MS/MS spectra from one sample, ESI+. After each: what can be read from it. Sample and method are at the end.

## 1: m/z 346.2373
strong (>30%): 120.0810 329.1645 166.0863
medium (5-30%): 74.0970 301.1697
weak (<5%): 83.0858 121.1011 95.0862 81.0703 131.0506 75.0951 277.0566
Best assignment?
C21H32NO3+; most likely C21H31NO3 as [M+H]+. No structure assigned. Likely class: Carboxylic acids and derivatives. Confidence 0.80. Retention 250 s.
Peak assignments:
m/z 74.0970 C4H12N+
m/z 83.0858 C6H11+
m/z 120.0810 C8H10N+
m/z 121.1011 C9H13+
m/z 166.0863 C9H12NO2+

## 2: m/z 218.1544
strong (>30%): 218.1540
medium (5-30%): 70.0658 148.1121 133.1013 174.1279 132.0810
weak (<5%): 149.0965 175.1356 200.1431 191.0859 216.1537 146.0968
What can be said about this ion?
Best ion formula, uncertain: C14H20NO+. Confidence 0.74. Retention 268 s.
Peak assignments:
m/z 70.0658 C4H8N+
m/z 132.0810 C9H10N+ (C5H10O lost)
m/z 133.1013 C10H13+ (C4H7NO lost)
m/z 146.0968 C10H12N+ (C4H8O lost)
m/z 148.1121 C10H14N+ (C4H6O lost)
m/z 149.0965 C10H13O+ (C4H7N lost)
m/z 174.1279 C12H16N+ (C2H4O lost)
m/z 175.1356 C12H17N+•
m/z 200.1431 C14H18N+ (H2O lost)
m/z 218.1540 C14H20NO+ (precursor)

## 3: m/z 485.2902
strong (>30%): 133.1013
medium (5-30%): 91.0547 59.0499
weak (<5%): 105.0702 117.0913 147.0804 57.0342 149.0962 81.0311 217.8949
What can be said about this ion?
[M+H]+ of C29H40O6, probably CCCc1ccc(C2OC(C(O)CO)C3OC(c4ccc(CCC)cc4)OC(CCC)C3O2)cc1. Likely class: Benzene and substituted derivatives. Confidence 0.86. Retention 313 s.
Possible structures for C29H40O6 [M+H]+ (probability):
CCCc1ccc(C2OC(C(O)CO)C3OC(c4ccc(CCC)cc4)OC(CCC)C3O2)cc1, p=86%
other, p=14%
Peak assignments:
m/z 59.0499 C3H7O+
m/z 91.0547 C7H7+ benzyl/tropylium
m/z 105.0702 C8H9+
m/z 133.1013 C10H13+

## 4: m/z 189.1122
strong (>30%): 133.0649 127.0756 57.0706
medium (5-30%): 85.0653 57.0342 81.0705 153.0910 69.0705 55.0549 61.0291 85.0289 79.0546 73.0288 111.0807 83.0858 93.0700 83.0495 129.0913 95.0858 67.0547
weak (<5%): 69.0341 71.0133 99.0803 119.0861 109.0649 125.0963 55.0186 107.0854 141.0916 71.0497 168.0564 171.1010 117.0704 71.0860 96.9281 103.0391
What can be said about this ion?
Composition C9H17O4+; not identified further. Possibly formed in the source. Confidence 0.99. Retention 322 s.
Peak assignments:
m/z 55.0549 C4H7+
m/z 57.0342 C3H5O+
m/z 57.0706 C4H9+
m/z 61.0291 C2H5O2+
m/z 67.0547 C5H7+
m/z 69.0341 C4H5O+
m/z 69.0705 C5H9+
m/z 71.0133 C3H3O2+
m/z 73.0288 C3H5O2+
m/z 79.0546 C6H7+
m/z 81.0705 C6H9+
m/z 83.0495 C5H7O+
m/z 83.0858 C6H11+
m/z 85.0289 C4H5O2+
m/z 85.0653 C5H9O+
m/z 93.0700 C7H9+ (C2H8O4 lost)
m/z 95.0858 C7H11+ (C2H6O4 lost)
m/z 99.0803 C6H11O+ (C3H6O3 lost)
m/z 111.0807 C7H11O+ (C2H6O3 lost)
m/z 127.0756 C7H11O2+ (C2H6O2 lost)
m/z 129.0913 C7H13O2+ (C2H4O2 lost)
m/z 153.0910 C9H13O2+ (2 H2O lost)

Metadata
Sample origin: Bacillus subtilis
This injection: treatment: sulfamethoxazole
Study: ChemProp2-Xenobiotic Metabolism
